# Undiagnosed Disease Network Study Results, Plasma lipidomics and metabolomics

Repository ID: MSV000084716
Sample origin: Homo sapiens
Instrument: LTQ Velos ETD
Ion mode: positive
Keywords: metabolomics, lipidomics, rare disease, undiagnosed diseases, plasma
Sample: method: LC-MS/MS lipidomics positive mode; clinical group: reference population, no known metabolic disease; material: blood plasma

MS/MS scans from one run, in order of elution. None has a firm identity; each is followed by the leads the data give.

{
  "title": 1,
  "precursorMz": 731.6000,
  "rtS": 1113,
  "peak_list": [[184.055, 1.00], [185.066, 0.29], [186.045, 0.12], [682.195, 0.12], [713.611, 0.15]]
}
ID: Ion formula probably C41H82N2O6P+. What was isolated is the M+2 isotope of that ion.

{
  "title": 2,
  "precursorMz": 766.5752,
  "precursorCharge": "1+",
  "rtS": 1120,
  "peak_list": [[184.072, 1.00], [623.559, 0.08], [624.577, 0.41], [625.546, 0.63, "C41H71NO3+•"]]
}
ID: Ion formula probably C44H81NO7P+. Estimated probability 0.88.

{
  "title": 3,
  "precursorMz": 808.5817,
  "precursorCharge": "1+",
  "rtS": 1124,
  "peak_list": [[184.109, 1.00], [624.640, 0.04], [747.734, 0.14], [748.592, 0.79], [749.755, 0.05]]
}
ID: Tentatively the lipid PC 38:6 (C46H80NO8P, [M+H]+). What was isolated is the M+2 isotope of that ion. Estimated probability 0.62.

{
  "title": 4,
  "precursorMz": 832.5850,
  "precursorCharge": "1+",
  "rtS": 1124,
  "peak_list": [[183.993, 1.00, "C7H5O4P+•"], [772.626, 0.24], [773.612, 0.13]]
}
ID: Ion formula probably C48H83NO8P+. This scan alone may not settle the call. Estimated probability 0.82.

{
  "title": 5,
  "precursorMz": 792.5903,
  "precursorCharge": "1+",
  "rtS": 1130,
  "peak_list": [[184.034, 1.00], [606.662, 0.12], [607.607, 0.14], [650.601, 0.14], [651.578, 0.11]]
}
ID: Ion formula probably C46H83NO7P+. This scan alone may not settle the call. Much of the strong signal is not assigned to this ion.

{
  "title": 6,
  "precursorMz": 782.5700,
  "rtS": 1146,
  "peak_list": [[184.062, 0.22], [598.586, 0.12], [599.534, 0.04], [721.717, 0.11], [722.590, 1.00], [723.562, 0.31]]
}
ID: Ion formula probably C44H81NO8P+. This scan alone may not settle the call.

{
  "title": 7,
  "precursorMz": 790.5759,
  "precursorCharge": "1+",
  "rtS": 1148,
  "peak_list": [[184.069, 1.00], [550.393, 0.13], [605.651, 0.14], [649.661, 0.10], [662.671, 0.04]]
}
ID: Ion formula probably C46H81NO7P+.

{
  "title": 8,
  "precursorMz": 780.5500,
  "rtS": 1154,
  "peak_list": [[146.982, 0.57, "C2H5NaO4P+"], [184.074, 0.33], [575.505, 0.33, "C37H67O4+"], [597.487, 1.00], [721.480, 0.52, "C39H71NaO8P+ (C3H9N lost)"], [780.554, 0.27, "C42H80NNaO8P+ (precursor)"]]
}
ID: Likely formula C42H80NO8P ([M+Na]+, ion C42H80NNaO8P+). Class: Glycerophospholipids. Estimated probability 0.83.

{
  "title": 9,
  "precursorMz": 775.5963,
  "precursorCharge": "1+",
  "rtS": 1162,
  "peak_list": [[592.625, 0.16], [715.938, 0.12], [716.600, 1.00, "C41H83NO6P+ (CHNO2 lost)"]]
}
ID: Probably PC 34:2, C42H80NO8P, as [M+NH4]+. This scan alone may not settle the call. Estimated probability 0.76.

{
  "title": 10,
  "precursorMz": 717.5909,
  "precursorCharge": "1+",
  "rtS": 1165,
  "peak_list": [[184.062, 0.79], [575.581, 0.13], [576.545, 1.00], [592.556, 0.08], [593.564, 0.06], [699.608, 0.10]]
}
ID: Ion formula probably C40H82N2O6P+. This scan alone may not settle the call.

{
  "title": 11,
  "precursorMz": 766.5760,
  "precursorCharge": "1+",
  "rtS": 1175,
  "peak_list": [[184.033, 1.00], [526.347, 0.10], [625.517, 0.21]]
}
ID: Ion formula probably C44H81NO7P+. This scan alone may not settle the call.

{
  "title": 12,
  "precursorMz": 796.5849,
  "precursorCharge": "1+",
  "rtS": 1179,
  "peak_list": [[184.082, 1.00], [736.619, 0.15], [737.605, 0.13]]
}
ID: Ion formula probably C45H83NO8P+. This scan alone may not settle the call.

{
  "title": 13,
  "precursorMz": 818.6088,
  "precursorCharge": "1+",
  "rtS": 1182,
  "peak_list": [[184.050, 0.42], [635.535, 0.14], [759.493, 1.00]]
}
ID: Ion formula probably C48H85NO7P+. This scan alone may not settle the call. Much of the strong signal is not assigned to this ion.

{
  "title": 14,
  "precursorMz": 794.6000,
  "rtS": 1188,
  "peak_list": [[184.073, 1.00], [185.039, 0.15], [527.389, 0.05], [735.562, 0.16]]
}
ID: Ion formula probably C46H83NO7P+. What was isolated is the M+2 isotope of that ion. Estimated probability 0.61.

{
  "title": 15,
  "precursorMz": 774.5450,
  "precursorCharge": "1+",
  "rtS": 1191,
  "peak_list": [[184.104, 0.16], [385.318, 0.29], [390.315, 1.00, "C21H45NO3P+"], [756.642, 0.16]]
}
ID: The ion is C45H77NO7P+. This scan alone may not settle the call. Estimated probability 0.97.

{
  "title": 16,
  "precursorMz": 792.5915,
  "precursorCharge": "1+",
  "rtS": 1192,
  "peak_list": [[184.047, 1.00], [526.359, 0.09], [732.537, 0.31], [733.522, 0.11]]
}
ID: Ion formula probably C46H83NO7P+. This scan alone may not settle the call. Much of the strong signal is not assigned to this ion.

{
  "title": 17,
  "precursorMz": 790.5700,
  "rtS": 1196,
  "peak_list": [[146.982, 0.13, "C2H5NaO4P+"], [585.526, 0.15, "C39H69O3+"], [607.509, 0.35], [731.501, 1.00, "C41H73NaO7P+ (C3H9N lost)"], [732.505, 0.10], [790.576, 0.20, "C44H82NNaO7P+ (precursor)"]]
}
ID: Likely formula C44H82NO7P ([M+Na]+, ion C44H82NNaO7P+). Class: Glycerophospholipids. Estimated probability 0.74.

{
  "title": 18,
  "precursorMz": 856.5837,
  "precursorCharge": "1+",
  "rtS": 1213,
  "peak_list": [[146.982, 0.38, "C2H5NaO4P+"], [513.240, 0.05, "C27H39NaO6P+"], [651.537, 0.19, "C43H71O4+"], [673.519, 1.00], [674.527, 0.06], [797.513, 0.12, "C45H75NaO8P+ (C3H9N lost)"]]
}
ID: Tentatively the lipid PC 40:6 (C48H84NO8P, [M+Na]+). Estimated probability 0.61.

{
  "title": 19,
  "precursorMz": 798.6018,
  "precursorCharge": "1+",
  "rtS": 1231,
  "peak_list": [[184.084, 0.55], [739.532, 1.00, "C42H76O8P+ (C3H9N lost)"], [798.597, 0.10, "C45H85NO8P+ (precursor)"]]
}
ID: Ion formula probably C45H85NO8P+. This scan alone may not settle the call. Estimated probability 0.81.
